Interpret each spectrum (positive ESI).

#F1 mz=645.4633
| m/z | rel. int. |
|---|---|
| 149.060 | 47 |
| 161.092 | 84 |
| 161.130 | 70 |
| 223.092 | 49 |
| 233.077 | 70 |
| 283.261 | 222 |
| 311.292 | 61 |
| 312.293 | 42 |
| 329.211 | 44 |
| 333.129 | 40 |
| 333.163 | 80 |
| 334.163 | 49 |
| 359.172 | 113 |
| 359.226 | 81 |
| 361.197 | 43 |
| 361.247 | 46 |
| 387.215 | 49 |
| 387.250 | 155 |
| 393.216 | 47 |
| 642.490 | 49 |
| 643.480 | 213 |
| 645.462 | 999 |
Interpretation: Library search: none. No formula scored well. Fragments with one fitting formula: 161.092 C6H13N2O3+. Observed at 669 s.

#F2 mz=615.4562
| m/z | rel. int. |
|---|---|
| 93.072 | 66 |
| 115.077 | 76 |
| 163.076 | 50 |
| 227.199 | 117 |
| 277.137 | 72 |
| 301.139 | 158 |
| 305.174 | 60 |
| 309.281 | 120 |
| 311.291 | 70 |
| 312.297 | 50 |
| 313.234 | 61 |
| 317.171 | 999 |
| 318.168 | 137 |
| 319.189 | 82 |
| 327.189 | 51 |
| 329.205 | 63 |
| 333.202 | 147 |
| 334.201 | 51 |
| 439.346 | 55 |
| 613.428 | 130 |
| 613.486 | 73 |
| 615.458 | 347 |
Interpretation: Best ion formula, uncertain: C36H64NaO6+. A better scan would help confirm this. Observed at 675 s.
Peak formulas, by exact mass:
- 615.458: precursor
- 333.202: C18H30NaO4+
- 319.189: C19H27O4+
- 317.171: C17H26NaO4+
- 313.234: C16H34NaO4+
- 305.174: C18H25O4+
- 301.139: C16H22NaO4+
- 227.199: C14H27O2+
- 163.076: C10H11O2+

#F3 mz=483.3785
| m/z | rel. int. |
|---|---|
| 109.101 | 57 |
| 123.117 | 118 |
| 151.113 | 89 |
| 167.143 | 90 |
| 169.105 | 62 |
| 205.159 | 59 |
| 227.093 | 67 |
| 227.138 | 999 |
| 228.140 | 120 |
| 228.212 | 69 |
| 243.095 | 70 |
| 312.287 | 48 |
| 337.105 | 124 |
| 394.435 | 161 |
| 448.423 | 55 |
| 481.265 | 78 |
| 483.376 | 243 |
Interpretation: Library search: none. Ranked ion formulas (unconfirmed): C27H51N2O5+ (49% of fragment height). Fragments with one fitting formula: 167.143 C11H19O+, 123.117 C9H15+, 109.101 C8H13+. Observed at 657 s.

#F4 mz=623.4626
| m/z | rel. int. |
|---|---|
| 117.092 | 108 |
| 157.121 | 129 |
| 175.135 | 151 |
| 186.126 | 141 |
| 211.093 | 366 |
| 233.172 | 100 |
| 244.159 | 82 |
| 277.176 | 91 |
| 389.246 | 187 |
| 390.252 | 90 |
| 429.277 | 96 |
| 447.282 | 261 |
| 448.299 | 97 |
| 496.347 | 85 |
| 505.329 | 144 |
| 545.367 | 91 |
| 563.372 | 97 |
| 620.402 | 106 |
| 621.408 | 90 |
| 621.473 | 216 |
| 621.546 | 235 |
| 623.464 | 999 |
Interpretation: Best ion formula, uncertain: C38H64NaO5+. Another ion of the same compound would help confirm this. Observed at 668 s.

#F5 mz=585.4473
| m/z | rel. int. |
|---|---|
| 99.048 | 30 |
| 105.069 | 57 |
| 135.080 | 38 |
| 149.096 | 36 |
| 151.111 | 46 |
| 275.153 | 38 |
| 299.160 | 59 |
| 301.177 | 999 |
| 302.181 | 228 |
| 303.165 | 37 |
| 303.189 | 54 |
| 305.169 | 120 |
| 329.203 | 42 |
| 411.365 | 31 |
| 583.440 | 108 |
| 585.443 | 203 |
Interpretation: Best ion formula, uncertain: C37H61O5+. A better scan would help confirm this. Observed at 665 s.

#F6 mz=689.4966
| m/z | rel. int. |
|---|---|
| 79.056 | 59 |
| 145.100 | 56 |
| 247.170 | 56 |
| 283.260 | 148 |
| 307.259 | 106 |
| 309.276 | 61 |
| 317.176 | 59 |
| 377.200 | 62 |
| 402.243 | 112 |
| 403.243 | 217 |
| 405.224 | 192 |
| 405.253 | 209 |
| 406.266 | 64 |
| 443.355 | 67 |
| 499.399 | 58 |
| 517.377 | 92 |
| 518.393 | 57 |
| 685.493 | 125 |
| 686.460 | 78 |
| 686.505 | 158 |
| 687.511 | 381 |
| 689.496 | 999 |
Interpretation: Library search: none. No formula scored well. Fragments with one fitting formula: 145.100 C11H13+. Observed at 663 s.

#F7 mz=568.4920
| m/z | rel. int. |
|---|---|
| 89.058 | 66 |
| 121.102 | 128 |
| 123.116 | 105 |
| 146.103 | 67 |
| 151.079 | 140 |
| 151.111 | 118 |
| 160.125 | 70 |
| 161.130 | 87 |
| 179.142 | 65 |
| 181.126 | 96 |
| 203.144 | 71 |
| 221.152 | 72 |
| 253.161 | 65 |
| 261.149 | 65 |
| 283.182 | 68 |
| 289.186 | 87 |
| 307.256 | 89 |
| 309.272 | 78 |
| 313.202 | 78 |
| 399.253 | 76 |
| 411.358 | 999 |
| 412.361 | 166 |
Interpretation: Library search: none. No formula scored well. Fragments with one fitting formula: 151.111 C10H15O+, 123.116 C9H15+, 121.102 C9H13+. Observed at 670 s.

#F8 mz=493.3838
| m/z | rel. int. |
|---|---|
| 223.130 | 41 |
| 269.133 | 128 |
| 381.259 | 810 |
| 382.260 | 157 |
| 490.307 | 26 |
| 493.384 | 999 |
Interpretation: Ion C28H54NaO5+, likely [M+Na]+ of C28H54O5; structure open. A better scan would help confirm this. Observed at 672 s.
Peak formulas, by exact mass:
- 493.384: precursor
- 381.259: C20H38NaO5+
- 223.130: C11H20NaO3+

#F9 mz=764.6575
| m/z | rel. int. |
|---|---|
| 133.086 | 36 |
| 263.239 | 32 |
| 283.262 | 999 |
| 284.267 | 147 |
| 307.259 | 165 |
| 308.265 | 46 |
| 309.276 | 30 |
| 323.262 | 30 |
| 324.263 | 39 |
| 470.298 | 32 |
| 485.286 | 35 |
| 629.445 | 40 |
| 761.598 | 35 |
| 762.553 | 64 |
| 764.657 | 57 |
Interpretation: Best ion formula, uncertain: C43H90NO9+. A better scan would help confirm this. Observed at 663 s.
Peak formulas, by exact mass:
- 764.657: precursor
- 283.262: C18H35O2+
Chance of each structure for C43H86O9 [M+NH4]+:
- 34% CCCCCCCCCCCCCCCC(=O)OCCOCCOCCOCCOCCOCCOCCOCCCCCCCCCCCCC
- 66% something else

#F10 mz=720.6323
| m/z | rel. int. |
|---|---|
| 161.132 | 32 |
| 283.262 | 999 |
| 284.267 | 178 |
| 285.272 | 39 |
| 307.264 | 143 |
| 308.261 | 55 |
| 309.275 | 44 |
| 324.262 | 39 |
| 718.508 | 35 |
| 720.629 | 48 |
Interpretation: Tentatively CCCCCCCCCCCCCCCC(=O)OCCOCCOCCOCCOCCOCCOCCCCCCCCCCCCC or a related isomer (C41H82O8, [M+NH4]+). Observed at 674 s.
Peak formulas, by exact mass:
- 720.629: precursor
- 307.264: C20H35O2+
- 283.262: C18H35O2+
Chance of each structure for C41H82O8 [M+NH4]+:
- 61% CCCCCCCCCCCCCCCC(=O)OCCOCCOCCOCCOCCOCCOCCCCCCCCCCCCC
- 39% something else

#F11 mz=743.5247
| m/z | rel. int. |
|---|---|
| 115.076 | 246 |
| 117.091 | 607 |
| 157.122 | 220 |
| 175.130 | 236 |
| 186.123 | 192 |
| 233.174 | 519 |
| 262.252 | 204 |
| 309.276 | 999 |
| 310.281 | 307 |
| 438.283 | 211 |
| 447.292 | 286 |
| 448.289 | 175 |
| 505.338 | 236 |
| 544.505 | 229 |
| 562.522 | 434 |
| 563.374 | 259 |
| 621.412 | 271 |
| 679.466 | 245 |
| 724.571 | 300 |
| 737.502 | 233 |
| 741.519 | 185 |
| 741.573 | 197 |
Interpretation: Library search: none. No formula scored well. Fragments with one fitting formula: 117.091 C6H13O2+, 115.076 C6H11O2+. Observed at 663 s.

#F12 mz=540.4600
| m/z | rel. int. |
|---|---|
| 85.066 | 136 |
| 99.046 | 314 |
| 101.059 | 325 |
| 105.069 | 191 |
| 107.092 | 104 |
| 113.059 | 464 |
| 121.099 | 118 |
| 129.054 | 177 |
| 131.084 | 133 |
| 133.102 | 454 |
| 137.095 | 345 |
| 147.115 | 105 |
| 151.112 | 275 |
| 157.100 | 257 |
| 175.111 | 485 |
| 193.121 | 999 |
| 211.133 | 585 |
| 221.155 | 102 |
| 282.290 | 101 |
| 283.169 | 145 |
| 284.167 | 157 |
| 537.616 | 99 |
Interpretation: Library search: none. Ranked ion formulas (unconfirmed): C32H62NO5+ (63% of fragment height). If C32H62NO5+: fragment formulas: 211.133 C12H19O3+, 193.121 C12H17O2+, 175.111 C12H15O+, 157.100 C12H13+, 151.112 C10H15O+, 137.095 C9H13O+, 131.084 C10H11+, 129.054 C6H9O3+, 113.059 C6H9O2+, 105.069 C8H9+, 101.059 C5H9O2+. Observed at 657 s.

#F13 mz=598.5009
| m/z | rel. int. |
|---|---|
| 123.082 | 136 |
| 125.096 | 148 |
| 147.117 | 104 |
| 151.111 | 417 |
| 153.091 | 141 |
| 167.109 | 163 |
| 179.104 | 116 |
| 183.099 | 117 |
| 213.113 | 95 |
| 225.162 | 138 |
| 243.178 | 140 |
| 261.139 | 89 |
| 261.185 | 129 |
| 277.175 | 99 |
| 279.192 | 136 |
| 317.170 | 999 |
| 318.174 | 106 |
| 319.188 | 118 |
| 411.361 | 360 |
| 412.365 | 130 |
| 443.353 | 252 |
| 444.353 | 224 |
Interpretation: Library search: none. No formula scored well. Fragments with one fitting formula: 147.117 C11H15+, 125.096 C8H13O+. Observed at 660 s.

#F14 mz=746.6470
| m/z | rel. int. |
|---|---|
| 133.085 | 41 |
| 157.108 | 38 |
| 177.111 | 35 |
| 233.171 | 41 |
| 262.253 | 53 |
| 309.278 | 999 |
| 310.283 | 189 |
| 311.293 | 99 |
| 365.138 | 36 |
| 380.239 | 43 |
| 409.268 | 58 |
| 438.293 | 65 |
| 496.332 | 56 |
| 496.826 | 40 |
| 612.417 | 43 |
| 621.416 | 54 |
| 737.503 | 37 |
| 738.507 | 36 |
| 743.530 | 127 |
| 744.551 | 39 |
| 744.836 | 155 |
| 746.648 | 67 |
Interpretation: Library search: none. Ranked ion formulas (unconfirmed): C43H88NO8+ (42% of fragment height). Observed at 664 s.

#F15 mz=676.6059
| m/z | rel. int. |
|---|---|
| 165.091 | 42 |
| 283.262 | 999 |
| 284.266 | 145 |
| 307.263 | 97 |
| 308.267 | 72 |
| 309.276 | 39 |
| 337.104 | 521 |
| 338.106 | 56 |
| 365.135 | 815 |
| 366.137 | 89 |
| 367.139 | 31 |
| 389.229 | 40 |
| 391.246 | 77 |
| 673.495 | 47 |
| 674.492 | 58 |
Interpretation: [M+NH4]+ of C39H78O7; probably CCCCCCCCCCCCCCCC(=O)OCCOCCOCCOCCOCCOCCCCCCCCCCCCC or a near isomer. Observed at 663 s.

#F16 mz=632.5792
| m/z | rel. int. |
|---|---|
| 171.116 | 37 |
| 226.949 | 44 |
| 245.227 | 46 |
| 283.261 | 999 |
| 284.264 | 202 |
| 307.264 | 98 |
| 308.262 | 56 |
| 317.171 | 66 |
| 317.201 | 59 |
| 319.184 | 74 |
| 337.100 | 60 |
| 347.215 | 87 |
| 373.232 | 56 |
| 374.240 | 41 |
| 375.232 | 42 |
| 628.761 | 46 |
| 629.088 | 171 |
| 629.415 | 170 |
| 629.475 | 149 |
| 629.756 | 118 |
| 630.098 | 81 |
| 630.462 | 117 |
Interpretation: Ion C37H78NO6+, likely [M+NH4]+ of C37H74O6; structure open. A better scan would help confirm this. Observed at 669 s.
Peak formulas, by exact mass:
- 283.261: C18H35O2+
- 245.227: C18H29+
Chance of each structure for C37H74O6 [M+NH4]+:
- 45% CCCCCCCCCCCCCCCC(=O)OCCOCCOCCOCCOCCCCCCCCCCCCC
- 55% something else

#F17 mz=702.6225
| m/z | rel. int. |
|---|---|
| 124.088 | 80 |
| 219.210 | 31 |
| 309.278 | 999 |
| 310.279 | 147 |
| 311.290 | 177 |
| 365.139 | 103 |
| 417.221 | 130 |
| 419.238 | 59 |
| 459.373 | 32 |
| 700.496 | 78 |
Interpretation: Best ion formula, uncertain: C41H84NO7+. Observed at 663 s.
Peak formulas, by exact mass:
- 309.278: C20H37O2+

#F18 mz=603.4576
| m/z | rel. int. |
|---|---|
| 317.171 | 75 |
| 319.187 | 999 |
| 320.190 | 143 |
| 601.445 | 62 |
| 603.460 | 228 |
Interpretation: Best ion formula, uncertain: C35H64NaO6+. Observed at 661 s.
Peak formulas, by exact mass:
- 603.460: precursor
- 319.187: C17H28NaO4+
- 317.171: C17H26NaO4+
Chance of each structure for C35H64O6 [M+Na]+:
- 4% Longifolicin, CCCCCCCCCCCCCCC(O)C1CCC(C(O)CCC(O)CCCCCCCC2=CC(C)OC2=O)O1
- 4% Murisolin, CCCCCCCCCCCCC(O)C1CCC(C(O)CCCCCCCCCCC(O)CC2=CC(C)OC2=O)O1
- 3% Corossoline, CCCCCCCCCCCCC(O)C1CCC(C(O)CCCCC(O)CCCCCCCC2=CC(C)OC2=O)O1
- 89% something else

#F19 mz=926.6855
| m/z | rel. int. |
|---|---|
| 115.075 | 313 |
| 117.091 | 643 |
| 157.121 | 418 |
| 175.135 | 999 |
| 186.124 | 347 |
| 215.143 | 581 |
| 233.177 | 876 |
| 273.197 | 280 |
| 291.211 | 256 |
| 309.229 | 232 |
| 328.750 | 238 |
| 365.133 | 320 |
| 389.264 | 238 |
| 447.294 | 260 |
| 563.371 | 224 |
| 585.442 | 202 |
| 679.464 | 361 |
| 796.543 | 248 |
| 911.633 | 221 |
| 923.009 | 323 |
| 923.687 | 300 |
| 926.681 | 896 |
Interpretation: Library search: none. No formula scored well. Fragments with one fitting formula: 117.091 C6H13O2+, 115.075 C6H11O2+. Observed at 668 s.

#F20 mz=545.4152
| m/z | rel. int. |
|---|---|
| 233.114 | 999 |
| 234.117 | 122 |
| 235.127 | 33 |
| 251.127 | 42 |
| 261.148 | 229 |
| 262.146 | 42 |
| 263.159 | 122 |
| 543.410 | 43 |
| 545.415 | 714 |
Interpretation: Ion C32H58NaO5+, likely [M+Na]+ of C32H58O5; structure open. A better scan would help confirm this. Observed at 657 s.
Peak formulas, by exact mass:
- 261.148: C16H21O3+
- 251.127: C14H19O4+
- 233.114: C12H18NaO3+

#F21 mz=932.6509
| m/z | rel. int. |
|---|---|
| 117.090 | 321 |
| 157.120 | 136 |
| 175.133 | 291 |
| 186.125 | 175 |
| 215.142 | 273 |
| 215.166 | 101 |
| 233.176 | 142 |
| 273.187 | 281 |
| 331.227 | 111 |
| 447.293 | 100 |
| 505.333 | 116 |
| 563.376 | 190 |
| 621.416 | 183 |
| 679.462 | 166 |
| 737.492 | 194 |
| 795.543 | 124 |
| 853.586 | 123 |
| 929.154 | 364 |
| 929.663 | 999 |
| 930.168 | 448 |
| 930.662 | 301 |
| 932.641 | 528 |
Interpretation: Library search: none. No formula scored well. Observed at 671 s.

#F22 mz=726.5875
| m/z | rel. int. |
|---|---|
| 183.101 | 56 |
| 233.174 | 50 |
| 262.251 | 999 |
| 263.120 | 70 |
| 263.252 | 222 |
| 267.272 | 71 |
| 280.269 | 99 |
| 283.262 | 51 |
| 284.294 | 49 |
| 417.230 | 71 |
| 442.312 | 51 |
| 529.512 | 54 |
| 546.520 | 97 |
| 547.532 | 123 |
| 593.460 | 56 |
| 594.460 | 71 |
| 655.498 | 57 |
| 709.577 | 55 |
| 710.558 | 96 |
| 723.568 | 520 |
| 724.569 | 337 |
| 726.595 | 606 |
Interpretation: Ion C42H80NO8+, likely [M+H]+ of C42H79NO8; structure open. Observed at 672 s.
Peak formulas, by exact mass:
- 710.558: C41H76NO8+
- 546.520: C36H68NO2+
- 284.294: C18H38NO+
- 283.262: C18H35O2+
- 262.251: C18H32N+
- 233.174: C12H25O4+
- 183.101: C10H15O3+

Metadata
Sample origin: Homo sapiens
Mass spectrometer: maXis
Study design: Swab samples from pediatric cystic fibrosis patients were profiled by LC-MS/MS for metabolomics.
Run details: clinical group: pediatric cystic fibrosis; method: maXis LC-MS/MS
Dataset: Pediatric CF samples
Tags: Cystic fibrosis, pediatric
